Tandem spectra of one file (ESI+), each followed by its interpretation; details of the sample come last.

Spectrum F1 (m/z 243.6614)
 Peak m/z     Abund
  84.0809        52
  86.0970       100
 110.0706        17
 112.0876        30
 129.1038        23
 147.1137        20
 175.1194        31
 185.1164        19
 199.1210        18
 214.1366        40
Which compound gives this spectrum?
No formula scored well. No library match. Retention time: 55 s.

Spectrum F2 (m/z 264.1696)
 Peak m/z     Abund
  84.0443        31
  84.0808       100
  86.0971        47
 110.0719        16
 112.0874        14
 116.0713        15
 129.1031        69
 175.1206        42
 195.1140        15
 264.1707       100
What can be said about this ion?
Ion formula probably C12H23N3NaO2+. Another ion of the same compound would help confirm this. (p = 0.88). Retention time: 56 s.
Assigned peaks: 84.0443 C4H6NO+ loss of C8H17N2NaO | 84.0808 C5H10N+ loss of C7H13N2NaO2 | 86.0971 C5H12N+ loss of C7H11N2NaO2 | 110.0719 C5H8N3+ loss of C7H15NaO2 | 112.0874 C5H10N3+ loss of C7H13NaO2 | 116.0713 C5H10NO2+ loss of C7H13N2Na | 129.1031 C6H13N2O+ loss of C6H10NNaO | 175.1206 C9H16N2Na+ loss of C3H7NO2 | 195.1140 C10H15N2O2+ loss of C2H8NNa | 264.1707 C12H23N3NaO2+ precursor

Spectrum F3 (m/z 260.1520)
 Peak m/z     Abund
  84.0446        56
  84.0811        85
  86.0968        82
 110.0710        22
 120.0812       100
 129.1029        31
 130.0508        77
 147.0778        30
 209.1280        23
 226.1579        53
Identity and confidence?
Low-mass fragments fit 130.0508 C5H8NO3+, 129.1029 C6H13N2O+, 110.0710 C5H8N3+, 86.0968 C5H12N+, 84.0811 C5H10N+, 84.0446 C4H6NO+. No formula scored well. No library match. Retention time: 56 s.

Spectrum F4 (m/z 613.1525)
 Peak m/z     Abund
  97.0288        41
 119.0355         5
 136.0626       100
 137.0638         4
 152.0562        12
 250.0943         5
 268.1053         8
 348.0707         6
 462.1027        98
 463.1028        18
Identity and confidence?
Ion C20H26N10O11P+, likely [M+H]+ of C20H25N10O11P; structure open. Likely class: Purine nucleotides. (p = 0.99). Retention time: 56 s.
Ranked candidates for C20H25N10O11P [M+H]+: Nc1nc2c(ncn2C2OC(CO)C(O)C2OP(=O)(O)OCC2OC(n3cnc4c(N)ncnc43)C(O)C2O)c(=O)[nH]1 (0.24) | Nc1nc2c(ncn2C2OC(COP(=O)(O)OC3C(CO)OC(n4cnc5c(N)ncnc54)C3O)C(O)C2O)c(=O)[nH]1 (0.17) | Nc1nc2c(ncn2C2OC(CO)C(OP(=O)(O)OCC3OC(n4cnc5c(N)ncnc54)C(O)C3O)C2O)c(=O)[nH]1 (0.07) | Nc1nc2c(ncn2C2OC(COP(=O)(O)OCC3OC(n4cnc5c(N)ncnc54)C(O)C3O)C(O)C2O)c(=O)[nH]1 (0.03) | other (0.49)
Assigned peaks: 97.0288 C5H5O2+ | 119.0355 C5H3N4+ | 136.0626 C5H6N5+

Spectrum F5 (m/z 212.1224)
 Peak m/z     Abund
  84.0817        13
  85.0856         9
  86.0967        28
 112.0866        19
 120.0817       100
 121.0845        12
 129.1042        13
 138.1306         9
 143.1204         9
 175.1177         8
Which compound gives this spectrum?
Ion formula probably C10H18N3S+. (p = 0.66). Retention time: 57 s.
Assigned peaks: 84.0817 C5H10N+ loss of C5H8N2S | 86.0967 C5H12N+ loss of C5H6N2S | 112.0866 C5H10N3+ loss of C5H8S | 120.0817 C8H10N+ loss of C2H8N2S

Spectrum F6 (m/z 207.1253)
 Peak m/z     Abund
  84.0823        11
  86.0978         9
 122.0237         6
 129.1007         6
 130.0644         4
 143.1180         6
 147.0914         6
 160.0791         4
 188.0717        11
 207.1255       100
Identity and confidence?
Low-mass fragments fit 147.0914 C9H11N2+. No formula scored well. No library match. Retention time: 57 s.

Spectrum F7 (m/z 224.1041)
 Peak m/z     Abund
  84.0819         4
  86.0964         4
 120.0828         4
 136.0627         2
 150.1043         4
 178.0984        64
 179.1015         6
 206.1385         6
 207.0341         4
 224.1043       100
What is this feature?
Ion C10H14N3O3+, likely [M+H]+ of C10H13N3O3; structure open. (p = 0.72). Retention time: 57 s.
Ranked candidates for C10H13N3O3 [M+H]+: 2-(but-2-enoylamino)-3-(1H-imidazol-5-yl)propanoic acid, CC=CC(=O)NC(Cc1cnc[nH]1)C(=O)O (in silico) (0.15) | C=C(C)C(=O)NC(Cc1cnc[nH]1)C(=O)O (0.04) | other (0.81)
Assigned peaks: 84.0819 C5H10N+ loss of C5H4N2O3 | 178.0984 C9H12N3O+ loss of CH2O2 | 224.1043 C10H14N3O3+ precursor

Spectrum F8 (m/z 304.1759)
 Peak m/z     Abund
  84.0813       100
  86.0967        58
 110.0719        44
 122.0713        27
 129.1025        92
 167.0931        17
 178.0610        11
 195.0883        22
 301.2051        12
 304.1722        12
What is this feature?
Ion formula probably C14H26NO6+. The call may need more than this one scan. (p = 0.57). Retention time: 59 s.

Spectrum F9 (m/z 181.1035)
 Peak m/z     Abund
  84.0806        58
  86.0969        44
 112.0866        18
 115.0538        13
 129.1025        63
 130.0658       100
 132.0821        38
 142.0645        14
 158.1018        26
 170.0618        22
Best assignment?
No formula scored well. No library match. Retention time: 60 s.

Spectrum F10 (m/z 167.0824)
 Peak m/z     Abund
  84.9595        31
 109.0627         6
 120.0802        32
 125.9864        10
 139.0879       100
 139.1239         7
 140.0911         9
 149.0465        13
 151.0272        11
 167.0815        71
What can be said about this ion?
Ion formula probably C8H11N2O2+. A better scan would help confirm this. Retention time: 60 s.

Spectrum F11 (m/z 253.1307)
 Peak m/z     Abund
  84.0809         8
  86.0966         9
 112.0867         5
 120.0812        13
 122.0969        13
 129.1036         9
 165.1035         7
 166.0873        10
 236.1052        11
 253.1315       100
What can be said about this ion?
Ion C11H17N4O3+, likely [M+H]+ of C11H16N4O3; structure open. A better scan would help confirm this. (p = 0.73). Retention time: 61 s.
Assigned peaks: 84.0809 C5H10N+ loss of C6H7N3O3 | 86.0966 C5H12N+ loss of C6H5N3O3 | 112.0867 C5H10N3+ loss of C6H7NO3 | 120.0812 C8H10N+ loss of C3H7N3O3 | 122.0969 C8H12N+ loss of C3H5N3O3 | 165.1035 C9H13N2O+ loss of C2H4N2O2 | 166.0873 C9H12NO2+ loss of C2H5N3O | 253.1315 C11H17N4O3+ precursor

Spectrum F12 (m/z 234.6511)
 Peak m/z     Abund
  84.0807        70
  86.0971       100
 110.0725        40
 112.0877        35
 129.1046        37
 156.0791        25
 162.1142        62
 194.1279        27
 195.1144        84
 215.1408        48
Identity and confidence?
No formula scored well. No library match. Retention time: 61 s.

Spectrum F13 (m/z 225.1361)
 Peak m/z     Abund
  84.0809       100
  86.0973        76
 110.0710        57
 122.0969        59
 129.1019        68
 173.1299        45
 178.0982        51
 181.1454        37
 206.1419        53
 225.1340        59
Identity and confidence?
Mass differences fit CO2 to 181.1454. Low-mass fragments fit 122.0969 C8H12N+, 110.0710 C5H8N3+, 86.0973 C5H12N+, 84.0809 C5H10N+. Formula candidates: C10H17N4O2+ (score 0.08, explains 72%). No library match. Retention time: 61 s.

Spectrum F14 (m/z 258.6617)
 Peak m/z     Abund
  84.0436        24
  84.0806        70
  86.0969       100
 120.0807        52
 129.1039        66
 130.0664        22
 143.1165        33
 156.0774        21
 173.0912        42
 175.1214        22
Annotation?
No formula scored well. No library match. Retention time: 64 s.

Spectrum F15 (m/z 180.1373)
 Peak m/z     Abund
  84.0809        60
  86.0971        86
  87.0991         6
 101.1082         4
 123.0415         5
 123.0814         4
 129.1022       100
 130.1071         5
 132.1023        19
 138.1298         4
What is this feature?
Ion formula probably C11H18NO+. The call may need more than this one scan. (p = 0.58). Retention time: 65 s.
Assigned peaks: 84.0809 C5H10N+ loss of C6H8O | 86.0971 C5H12N+ loss of C6H6O | 123.0814 C8H11O+ loss of C3H7N

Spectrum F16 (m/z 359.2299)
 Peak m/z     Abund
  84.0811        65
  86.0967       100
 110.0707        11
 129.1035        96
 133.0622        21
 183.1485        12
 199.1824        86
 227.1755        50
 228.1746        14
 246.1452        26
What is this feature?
[M+H]+ of C16H30N4O5; a weak lead is Ile-Leu-Asn, CCC(C)C(N)C(=O)NC(CC(C)C)C(=O)NC(CC(N)=O)C(=O)O or something close to it. Likely class: Polypeptides. (p = 0.51). Retention time: 65 s.
Ranked candidates for C16H30N4O5 [M+H]+: Ile-Leu-Asn, CCC(C)C(N)C(=O)NC(CC(C)C)C(=O)NC(CC(N)=O)C(=O)O (0.05) | Leu-Ile-Asn, CCC(C)C(NC(=O)C(N)CC(C)C)C(=O)NC(CC(N)=O)C(=O)O (0.04) | Leu-Leu-Asn, CC(C)CC(N)C(=O)NC(CC(C)C)C(=O)NC(CC(N)=O)C(=O)O (0.04) | Ile-Ile-Asn, CCC(C)C(N)C(=O)NC(C(=O)NC(CC(N)=O)C(=O)O)C(C)CC (0.03) | other (0.84)
Assigned peaks: 84.0811 C5H10N+ | 86.0967 C5H12N+ | 110.0707 C5H8N3+ | 183.1485 C10H19N2O+ loss of C6H12N2O4 | 227.1755 C12H23N2O2+ loss of C4H8N2O3 | 246.1452 C10H20N3O4+ loss of C6H11NO

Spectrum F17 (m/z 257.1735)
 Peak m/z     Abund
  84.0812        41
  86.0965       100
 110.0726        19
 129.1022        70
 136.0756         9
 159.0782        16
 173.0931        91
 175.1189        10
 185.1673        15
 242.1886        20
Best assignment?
Low-mass fragments fit 86.0965 C5H12N+, 84.0812 C5H10N+. No formula scored well. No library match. Retention time: 65 s.

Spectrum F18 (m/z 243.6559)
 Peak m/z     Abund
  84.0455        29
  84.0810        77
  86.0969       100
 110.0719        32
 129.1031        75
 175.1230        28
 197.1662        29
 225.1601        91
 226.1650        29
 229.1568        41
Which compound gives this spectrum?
No formula scored well. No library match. Retention time: 67 s.

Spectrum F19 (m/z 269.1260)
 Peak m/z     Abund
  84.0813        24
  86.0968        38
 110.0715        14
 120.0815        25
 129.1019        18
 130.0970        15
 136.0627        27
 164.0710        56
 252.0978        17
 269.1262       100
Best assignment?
Ion formula probably C11H22KN2O3+. Another ion of the same compound would help confirm this. (p = 0.67). Retention time: 68 s.
Assigned peaks: 84.0813 C5H10N+ loss of C6H12KNO3 | 86.0968 C5H12N+ loss of C6H10KNO3 | 120.0815 C8H10N+ loss of C3H12KNO3 | 129.1019 C6H13N2O+ loss of C5H9KO2 | 269.1262 C11H22KN2O3+ precursor

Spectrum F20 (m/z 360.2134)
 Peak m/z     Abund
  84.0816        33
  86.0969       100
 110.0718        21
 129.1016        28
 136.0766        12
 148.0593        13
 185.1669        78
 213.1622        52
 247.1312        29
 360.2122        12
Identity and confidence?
[M+H]+ of C16H29N3O6; a weak lead is Ile-Val-Glu, CCC(C)C(N)C(=O)NC(C(=O)NC(CCC(=O)O)C(=O)O)C(C)C or something close to it. (p = 0.51). Retention time: 69 s.
Ranked candidates for C16H29N3O6 [M+H]+: Leu-Val-Glu, CC(C)CC(N)C(=O)NC(C(=O)NC(CCC(=O)O)C(=O)O)C(C)C (0.18) | Ile-Val-Glu, CCC(C)C(N)C(=O)NC(C(=O)NC(CCC(=O)O)C(=O)O)C(C)C (0.09) | Val-Leu-Glu, CC(C)CC(NC(=O)C(N)C(C)C)C(=O)NC(CCC(=O)O)C(=O)O (0.04) | other (0.69)
Assigned peaks: 84.0816 C5H10N+ | 86.0969 C5H12N+ | 110.0718 C5H8N3+ | 129.1016 C6H13N2O+ | 136.0766 C8H10NO+ | 247.1312 C13H17N3O2+• | 360.2122 C16H30N3O6+ precursor

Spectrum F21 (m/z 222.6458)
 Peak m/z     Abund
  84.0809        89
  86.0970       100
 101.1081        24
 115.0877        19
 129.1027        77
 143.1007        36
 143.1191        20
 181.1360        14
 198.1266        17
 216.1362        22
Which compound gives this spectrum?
No formula scored well. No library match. Retention time: 70 s.

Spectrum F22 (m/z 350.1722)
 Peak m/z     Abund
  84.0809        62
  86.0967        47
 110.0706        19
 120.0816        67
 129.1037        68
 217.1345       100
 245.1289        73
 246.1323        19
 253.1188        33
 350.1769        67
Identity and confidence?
Low-mass fragments fit 120.0816 C8H10N+, 86.0967 C5H12N+, 84.0809 C5H10N+. No formula scored well. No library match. Retention time: 70 s.

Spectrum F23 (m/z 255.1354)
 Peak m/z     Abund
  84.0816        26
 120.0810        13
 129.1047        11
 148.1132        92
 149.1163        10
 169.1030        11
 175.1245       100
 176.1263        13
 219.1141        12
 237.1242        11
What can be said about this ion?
Composition C12H19N2O4+; not identified further. Likely class: Carboxylic acids and derivatives. (p = 1.00). Retention time: 71 s.
Assigned peaks: 84.0816 C5H10N+ loss of C7H9NO4 | 120.0810 C8H10N+ loss of C4H9NO4 | 148.1132 C10H14N+ loss of C2H5NO4 | 219.1141 C12H15N2O2+ loss of 2 H2O | 237.1242 C12H17N2O3+ loss of H2O

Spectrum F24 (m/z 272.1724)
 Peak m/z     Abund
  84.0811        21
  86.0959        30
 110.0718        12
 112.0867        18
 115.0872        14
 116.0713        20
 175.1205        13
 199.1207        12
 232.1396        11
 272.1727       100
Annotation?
Ion C11H22N5O3+, likely [M+H]+ of C11H21N5O3; structure open. Likely class: Carboxylic acids and derivatives. (p = 0.81). Retention time: 71 s.
Assigned peaks: 84.0811 C5H10N+ loss of C6H12N4O3 | 86.0959 C5H12N+ loss of C6H10N4O3 | 110.0718 C5H8N3+ loss of C6H14N2O3 | 112.0867 C5H10N3+ loss of C6H12N2O3 | 115.0872 C5H11N2O+ loss of C6H11N3O2 | 116.0713 C5H10NO2+ loss of C6H12N4O | 232.1396 C8H18N5O3+ loss of C3H4 | 272.1727 C11H22N5O3+ precursor

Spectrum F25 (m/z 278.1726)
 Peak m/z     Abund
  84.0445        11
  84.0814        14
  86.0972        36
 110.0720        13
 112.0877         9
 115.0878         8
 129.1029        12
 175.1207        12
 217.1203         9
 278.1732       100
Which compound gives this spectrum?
Low-mass fragments fit 129.1029 C6H13N2O+, 115.0878 C5H11N2O+, 86.0972 C5H12N+, 84.0814 C5H10N+, 84.0445 C4H6NO+. Formula candidates: C11H24N3O5+ (score 0.45, explains 75%). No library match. Retention time: 71 s.

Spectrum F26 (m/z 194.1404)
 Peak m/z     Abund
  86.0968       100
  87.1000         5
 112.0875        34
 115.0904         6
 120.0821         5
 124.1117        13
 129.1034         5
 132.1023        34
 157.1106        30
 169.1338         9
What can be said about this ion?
Ion formula probably C8H20NO4+. A better scan would help confirm this. (p = 0.72). Retention time: 73 s.
Assigned peaks: 86.0968 C5H12N+ loss of C3H8O4 | 132.1023 C6H14NO2+ loss of C2H6O2

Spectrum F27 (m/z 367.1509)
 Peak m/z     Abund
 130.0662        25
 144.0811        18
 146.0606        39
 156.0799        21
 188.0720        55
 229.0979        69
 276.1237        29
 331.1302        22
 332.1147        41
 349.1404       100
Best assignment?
[M+H]+ of C17H22N2O7; probably 1-beta-D-Glucopyranosyl-L-tryptophan, NC(Cc1cn(C2OC(CO)C(O)C(O)C2O)c2ccccc12)C(=O)O or a near isomer. (p = 0.83). Retention time: 80 s.
Ranked candidates for C17H22N2O7 [M+H]+: Tryptophan 2-C-mannoside, NC(Cc1c(C2OC(CO)C(O)C(O)C2O)[nH]c2ccccc12)C(=O)O (0.30) | 1-beta-D-Glucopyranosyl-L-tryptophan, NC(Cc1cn(C2OC(CO)C(O)C(O)C2O)c2ccccc12)C(=O)O (0.22) | O=C(O)C1Cc2c([nH]c3ccccc23)C(C(O)C(O)C(O)C(O)CO)N1 (0.03) | other (0.45)
Assigned peaks: 130.0662 C9H8N+ | 144.0811 C10H10N+ | 146.0606 C9H8NO+ | 188.0720 C11H10NO2+ loss of C6H13NO5 | 229.0979 C13H13N2O2+ loss of C4H10O5 | 276.1237 C15H18NO4+ loss of C2H5NO3 | 331.1302 C17H19N2O5+ loss of 2 H2O | 332.1147 C17H18NO6+ loss of H2O + NH3 | 349.1404 C17H21N2O6+ loss of H2O

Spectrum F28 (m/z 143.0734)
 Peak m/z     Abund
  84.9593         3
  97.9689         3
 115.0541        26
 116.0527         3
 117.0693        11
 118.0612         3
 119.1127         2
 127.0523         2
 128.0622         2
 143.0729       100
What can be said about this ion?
Low-mass fragments fit 115.0541 C9H7+. No formula scored well. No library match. Retention time: 81 s.

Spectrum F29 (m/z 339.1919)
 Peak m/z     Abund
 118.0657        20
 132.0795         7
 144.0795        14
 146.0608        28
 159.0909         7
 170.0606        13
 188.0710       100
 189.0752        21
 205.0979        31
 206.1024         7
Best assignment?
Low-mass fragments fit 118.0657 C8H8N+. No formula scored well. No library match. Retention time: 82 s.

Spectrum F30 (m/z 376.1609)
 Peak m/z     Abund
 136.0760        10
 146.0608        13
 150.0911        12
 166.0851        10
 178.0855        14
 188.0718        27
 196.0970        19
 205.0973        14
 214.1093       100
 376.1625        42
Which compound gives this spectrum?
Mass differences fit C6H10O5 to 214.1093, C6H12O6 to 196.0970. No formula scored well. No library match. Retention time: 83 s.

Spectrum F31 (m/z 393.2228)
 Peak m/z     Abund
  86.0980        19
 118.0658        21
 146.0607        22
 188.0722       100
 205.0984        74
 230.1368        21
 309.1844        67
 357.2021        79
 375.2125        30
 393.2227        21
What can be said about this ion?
Ion formula probably C17H33N2O8+. A better scan would help confirm this. (p = 0.76). Retention time: 83 s.
Assigned peaks: 118.0658 C8H8N+ | 146.0607 C9H8NO+ | 188.0722 C11H10NO2+ | 205.0984 C11H13N2O2+ loss of C6H20O6 | 357.2021 C17H29N2O6+ loss of 2 H2O | 375.2125 C17H31N2O7+ loss of H2O | 393.2227 C17H33N2O8+ precursor

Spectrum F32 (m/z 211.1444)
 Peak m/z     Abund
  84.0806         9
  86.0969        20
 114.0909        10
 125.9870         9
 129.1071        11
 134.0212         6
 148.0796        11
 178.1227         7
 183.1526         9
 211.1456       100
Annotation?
Ion formula probably C11H19N2O2+. Retention time: 84 s.

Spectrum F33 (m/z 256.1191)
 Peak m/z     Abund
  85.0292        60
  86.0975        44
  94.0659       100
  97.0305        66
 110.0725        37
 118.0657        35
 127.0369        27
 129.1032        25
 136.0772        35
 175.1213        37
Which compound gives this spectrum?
Ion formula probably C12H18NO5+. Retention time: 84 s.

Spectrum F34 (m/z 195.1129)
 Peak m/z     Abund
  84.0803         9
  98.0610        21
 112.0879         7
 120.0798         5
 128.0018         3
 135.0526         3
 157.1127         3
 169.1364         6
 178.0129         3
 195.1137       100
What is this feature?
Ion formula probably C10H15N2O2+. Retention time: 86 s.

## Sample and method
Organism or sample type: Eggerthella lenta
Acquired on: maXis
Preparation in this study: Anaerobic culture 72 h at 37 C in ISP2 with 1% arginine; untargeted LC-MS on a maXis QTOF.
Sample: setting: anaerobic, 37 C; time: 72 h; method: maXis; medium: ISP2 with 1% arginine; strain: AB12n2
Dataset: UCSF E lenta cultures of 30 isolates
